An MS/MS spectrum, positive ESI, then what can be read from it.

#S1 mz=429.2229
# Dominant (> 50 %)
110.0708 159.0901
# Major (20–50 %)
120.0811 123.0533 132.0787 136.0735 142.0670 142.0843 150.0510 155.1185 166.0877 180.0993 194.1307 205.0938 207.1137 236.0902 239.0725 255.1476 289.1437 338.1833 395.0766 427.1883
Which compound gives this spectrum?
Fragments with one fitting formula: 155.1185 C8H15N2O+, 120.0811 C8H10N+. Often a marker: 120.0811 (phenylalanine immonium); isomers are possible. Eluted at 4.0 min.

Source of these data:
Organisms in the study include: Homo sapiens, Rattus norvegicus
MS platform: maXis
Preparation in this study: Stool extracts, C18 reversed-phase UHPLC, Bruker maXis Impact QTOF, positive polarity LC-MS/MS.
Method: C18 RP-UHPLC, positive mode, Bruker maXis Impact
Material: stool
Data set: Global Stool Dataset - C18-LC-MS/MS Positive polarity
Keywords: Stool
